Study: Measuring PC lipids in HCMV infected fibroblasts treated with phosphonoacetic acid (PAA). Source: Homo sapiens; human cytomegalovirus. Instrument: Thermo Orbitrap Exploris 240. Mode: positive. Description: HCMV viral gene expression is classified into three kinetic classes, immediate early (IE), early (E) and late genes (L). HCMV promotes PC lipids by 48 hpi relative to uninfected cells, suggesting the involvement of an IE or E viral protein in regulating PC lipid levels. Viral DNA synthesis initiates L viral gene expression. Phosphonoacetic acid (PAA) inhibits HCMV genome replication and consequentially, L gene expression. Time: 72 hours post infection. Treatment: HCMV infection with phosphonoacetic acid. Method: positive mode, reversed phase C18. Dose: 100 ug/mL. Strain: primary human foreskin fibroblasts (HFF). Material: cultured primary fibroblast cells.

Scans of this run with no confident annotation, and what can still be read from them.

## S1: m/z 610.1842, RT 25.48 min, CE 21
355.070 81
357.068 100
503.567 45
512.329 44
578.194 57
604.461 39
Reads as siloxane background ion. A better scan would help confirm this. (p = 0.93)

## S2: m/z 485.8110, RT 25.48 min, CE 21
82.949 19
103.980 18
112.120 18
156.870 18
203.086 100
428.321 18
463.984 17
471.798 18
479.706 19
Reads as inorganic or metal-containing ion. A better scan would help confirm this. (p = 0.78)

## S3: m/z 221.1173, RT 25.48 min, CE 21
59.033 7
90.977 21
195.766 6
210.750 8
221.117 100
Ion formula probably C13H17O3+. A better scan would help confirm this.

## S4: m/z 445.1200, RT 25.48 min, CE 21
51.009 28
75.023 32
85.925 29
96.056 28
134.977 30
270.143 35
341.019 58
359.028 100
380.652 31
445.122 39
Reads as siloxane background ion. A better scan would help confirm this. (p = 0.93)

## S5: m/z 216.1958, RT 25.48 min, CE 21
90.982 21
168.849 26
184.170 34 C11H22NO+
198.185 100 C12H24NO+
216.196 59 precursor
Likely formula C12H25NO2 ([M+H]+, ion C12H26NO2+). (p = 0.78).
Structure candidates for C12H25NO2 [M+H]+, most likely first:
  butoctamide, CCCCC(CC)CNC(=O)CC(C)O (0.11)
  other (0.89)

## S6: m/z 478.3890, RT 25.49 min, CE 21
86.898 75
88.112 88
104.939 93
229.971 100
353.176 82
Ion formula C29H52NO4+; adduct and structure open. A better scan would help confirm this. Some main peaks are unassigned, so the spectrum may be mixed.

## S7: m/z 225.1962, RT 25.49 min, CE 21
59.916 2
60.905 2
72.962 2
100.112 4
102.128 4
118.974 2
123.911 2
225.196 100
[M+H]+ of C13H24N2O; best candidate, uncertain: Dicyclohexylurea, O=C(NC1CCCCC1)NC1CCCCC1.

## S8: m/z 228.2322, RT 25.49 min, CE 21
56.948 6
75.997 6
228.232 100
Ion formula probably C14H30NO+. A better scan would help confirm this.

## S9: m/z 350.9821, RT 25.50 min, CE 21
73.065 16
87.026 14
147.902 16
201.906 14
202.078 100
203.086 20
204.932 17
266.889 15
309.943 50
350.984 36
Reads as inorganic or metal-containing ion. A better scan would help confirm this. (p = 0.78)

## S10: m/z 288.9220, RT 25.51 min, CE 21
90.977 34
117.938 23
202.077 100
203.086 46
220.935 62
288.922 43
Reads as inorganic or metal-containing ion. A better scan would help confirm this. (p = 0.78)

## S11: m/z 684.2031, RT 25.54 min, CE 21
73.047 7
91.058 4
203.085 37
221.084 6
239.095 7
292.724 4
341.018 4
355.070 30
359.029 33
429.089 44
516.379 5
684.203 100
Reads as siloxane background ion. (p = 0.95)

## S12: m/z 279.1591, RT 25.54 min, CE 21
57.070 18 C4H9+
62.984 13
73.943 10
80.948 17
127.078 11
149.023 100 C8H5O3+
167.034 27 C8H7O4+
178.029 13
227.858 12
251.069 16
262.020 11
279.160 14 precursor
Ion formula C16H23O4+; adduct and structure open. Likely class: Benzene and substituted derivatives. A better scan would help confirm this. (p = 0.97).
Structure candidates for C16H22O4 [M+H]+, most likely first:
  O=C1CCC2(CC1)OOC1(O2)C2CC3CC(C2)CC1C3 (0.12)
  Octyl hydrogen phthalate, CCCCCCCCOC(=O)c1ccccc1C(=O)O (0.04)
  Diisobutyl phthalate, CC(C)COC(=O)c1ccccc1C(=O)OCC(C)C (0.04)
  Dibutyl phthalate, CCCCOC(=O)c1ccccc1C(=O)OCCCC (0.03)
  other (0.77)

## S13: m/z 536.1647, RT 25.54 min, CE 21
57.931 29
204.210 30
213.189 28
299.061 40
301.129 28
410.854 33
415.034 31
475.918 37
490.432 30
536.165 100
Reads as siloxane background ion. A better scan would help confirm this. (p = 0.93)

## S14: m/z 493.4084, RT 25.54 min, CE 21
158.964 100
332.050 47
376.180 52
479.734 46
Ion formula probably C30H54NO4+. What was isolated is the M+1 isotope of that ion.

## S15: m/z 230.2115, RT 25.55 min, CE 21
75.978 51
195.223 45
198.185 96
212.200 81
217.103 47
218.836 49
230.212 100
Ion formula probably C13H28NO2+.

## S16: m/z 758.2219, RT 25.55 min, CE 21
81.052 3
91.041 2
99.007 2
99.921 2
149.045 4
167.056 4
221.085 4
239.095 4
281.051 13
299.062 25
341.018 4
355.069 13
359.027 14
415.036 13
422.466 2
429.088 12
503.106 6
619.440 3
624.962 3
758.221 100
Formula: undetermined. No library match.

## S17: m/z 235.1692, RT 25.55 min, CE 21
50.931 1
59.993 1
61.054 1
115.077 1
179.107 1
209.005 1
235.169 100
Ion formula C15H23O2+; adduct and structure open. A better scan would help confirm this.

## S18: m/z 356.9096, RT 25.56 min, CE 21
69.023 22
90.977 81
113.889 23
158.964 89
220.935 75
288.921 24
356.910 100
Reads as inorganic or metal-containing ion. (p = 0.80)

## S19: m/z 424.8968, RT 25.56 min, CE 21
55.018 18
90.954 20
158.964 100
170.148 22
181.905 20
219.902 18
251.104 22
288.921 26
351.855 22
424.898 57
Reads as inorganic or metal-containing ion. (p = 0.65)
